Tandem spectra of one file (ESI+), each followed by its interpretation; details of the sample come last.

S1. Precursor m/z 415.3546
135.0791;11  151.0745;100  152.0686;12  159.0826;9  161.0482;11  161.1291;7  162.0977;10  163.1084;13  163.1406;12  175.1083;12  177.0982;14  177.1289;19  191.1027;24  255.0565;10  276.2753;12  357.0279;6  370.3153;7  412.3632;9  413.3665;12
Formula candidates: C23H47N2O4+ (50% of fragment height). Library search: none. Retention 9.6 min.

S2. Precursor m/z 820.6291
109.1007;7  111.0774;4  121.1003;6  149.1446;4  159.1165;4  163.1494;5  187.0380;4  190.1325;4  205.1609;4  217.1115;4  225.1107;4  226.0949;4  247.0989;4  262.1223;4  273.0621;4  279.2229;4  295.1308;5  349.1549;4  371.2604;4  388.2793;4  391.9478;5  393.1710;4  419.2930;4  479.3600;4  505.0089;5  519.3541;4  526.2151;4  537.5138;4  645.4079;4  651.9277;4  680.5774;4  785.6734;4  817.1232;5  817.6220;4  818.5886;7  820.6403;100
Composition C46H87NNaO9+; not identified further. Likely class: Sphingolipids. This ion alone may not settle the call. Retention 10.3 min.
Peak assignments: 109.1007 C8H13+; 111.0774 C5H12NaO+; 121.1003 C9H13+; 159.1165 C12H15+; 163.1494 C12H19+; 273.0621 C11H13O8+; 388.2793 C22H39NNaO3+

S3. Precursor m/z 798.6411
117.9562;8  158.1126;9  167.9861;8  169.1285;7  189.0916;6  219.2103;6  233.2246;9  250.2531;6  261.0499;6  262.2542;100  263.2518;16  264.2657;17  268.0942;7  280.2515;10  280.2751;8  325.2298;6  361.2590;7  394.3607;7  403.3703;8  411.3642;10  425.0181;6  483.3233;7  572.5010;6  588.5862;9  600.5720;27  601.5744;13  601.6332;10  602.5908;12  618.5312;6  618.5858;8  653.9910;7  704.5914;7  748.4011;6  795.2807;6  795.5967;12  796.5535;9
Likely the lipid HexCer 40:2;O3 (C46H87NO9, [M+H]+). Retention 10.3 min.
Peak assignments: 189.0916 C12H13O2+; 219.2103 C16H27+; 233.2246 C17H29+; 250.2531 C17H32N+; 262.2542 C18H32N+; 361.2590 C19H37O6+; 411.3642 C29H47O+; 600.5720 C40H74NO2+ loss of C6H14O7; 602.5908 C40H76NO2+ loss of C6H12O7; 618.5312 C35H72NO7+ loss of C11H16O2; 618.5858 C40H76NO3+ loss of C6H12O6

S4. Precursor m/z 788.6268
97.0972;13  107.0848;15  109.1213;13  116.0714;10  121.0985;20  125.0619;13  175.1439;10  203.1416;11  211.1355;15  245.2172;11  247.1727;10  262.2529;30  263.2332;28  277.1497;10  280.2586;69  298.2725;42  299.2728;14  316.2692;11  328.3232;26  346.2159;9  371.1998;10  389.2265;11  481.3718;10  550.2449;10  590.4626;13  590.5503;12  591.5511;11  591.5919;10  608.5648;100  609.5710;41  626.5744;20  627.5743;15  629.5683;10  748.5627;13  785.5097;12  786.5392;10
Likely formula C44H85NO10 ([M+H]+, ion C44H86NO10+). Likely class: Fatty Acyls. Retention 9.3 min.
Peak assignments: 107.0848 C8H11+; 116.0714 C5H10NO2+; 203.1416 C14H19O+; 262.2529 C18H32N+; 298.2725 C18H36NO2+; 299.2728 C22H35+; 328.3232 C20H42NO2+; 346.2159 C24H28NO+; 481.3718 C25H53O8+; 590.4626 C32H64NO8+ loss of C12H22O2; 590.5503 C38H72NO3+ loss of C6H14O7; 591.5511 C42H71O+ loss of C2H15NO9; 608.5648 C38H74NO4+ loss of C6H12O6; 626.5744 C38H76NO5+ loss of C6H10O5; 627.5743 C42H75O3+ loss of C2H11NO7; 629.5683 C38H77O6+ loss of C6H9NO4

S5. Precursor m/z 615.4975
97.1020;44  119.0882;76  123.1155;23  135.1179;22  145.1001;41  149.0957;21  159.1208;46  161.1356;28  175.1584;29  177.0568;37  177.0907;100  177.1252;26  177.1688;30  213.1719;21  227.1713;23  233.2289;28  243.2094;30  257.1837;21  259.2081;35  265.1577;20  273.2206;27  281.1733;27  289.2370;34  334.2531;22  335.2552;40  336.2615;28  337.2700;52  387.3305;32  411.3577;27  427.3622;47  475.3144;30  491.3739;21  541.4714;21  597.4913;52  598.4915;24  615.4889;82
Fragments with one fitting formula: 135.1179 C10H15+, 97.1020 C7H13+. No confident formula. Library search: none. Retention 8.6 min.

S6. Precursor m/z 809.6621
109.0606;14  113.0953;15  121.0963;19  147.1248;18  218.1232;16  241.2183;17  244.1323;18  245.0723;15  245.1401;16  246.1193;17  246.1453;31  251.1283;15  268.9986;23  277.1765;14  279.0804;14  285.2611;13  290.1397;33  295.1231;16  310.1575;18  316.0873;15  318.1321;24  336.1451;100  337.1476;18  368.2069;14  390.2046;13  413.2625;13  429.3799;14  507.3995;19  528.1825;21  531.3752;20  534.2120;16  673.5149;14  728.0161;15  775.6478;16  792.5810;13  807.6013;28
Fragments with one fitting formula: 147.1248 C5H15N4O+, 121.0963 C4H13N2O2+. No confident formula. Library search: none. Retention 10.1 min.

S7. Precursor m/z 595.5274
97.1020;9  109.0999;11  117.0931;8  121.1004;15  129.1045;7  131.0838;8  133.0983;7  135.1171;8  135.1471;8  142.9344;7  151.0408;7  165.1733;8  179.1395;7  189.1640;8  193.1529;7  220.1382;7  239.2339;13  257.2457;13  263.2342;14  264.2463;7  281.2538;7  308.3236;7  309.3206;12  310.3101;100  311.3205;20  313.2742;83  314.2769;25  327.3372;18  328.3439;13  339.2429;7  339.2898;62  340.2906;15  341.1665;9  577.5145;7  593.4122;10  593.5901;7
Composition C37H71O5+; not identified further. Much of the strong signal is not assigned to this ion. Retention 9.6 min.

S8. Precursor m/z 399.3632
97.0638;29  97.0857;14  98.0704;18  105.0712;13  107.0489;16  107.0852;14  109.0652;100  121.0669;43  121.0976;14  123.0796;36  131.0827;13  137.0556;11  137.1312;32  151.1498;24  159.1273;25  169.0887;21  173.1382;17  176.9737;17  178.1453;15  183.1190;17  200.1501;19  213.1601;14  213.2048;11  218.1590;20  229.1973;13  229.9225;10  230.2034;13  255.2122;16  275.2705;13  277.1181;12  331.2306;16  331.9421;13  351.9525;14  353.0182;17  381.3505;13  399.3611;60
Tentative composition C28H47O+. This scan alone may not settle the call. Much of the strong signal is not assigned to this ion. Retention 9.6 min.

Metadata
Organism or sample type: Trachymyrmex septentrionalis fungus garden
Instrument: maXis
Latitude and longitude as deposited: 39.87 N, 74.52 W
Method: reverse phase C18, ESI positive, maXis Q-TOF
Material: fungus garden
Extract: dichloromethane-methanol 2:1
Title: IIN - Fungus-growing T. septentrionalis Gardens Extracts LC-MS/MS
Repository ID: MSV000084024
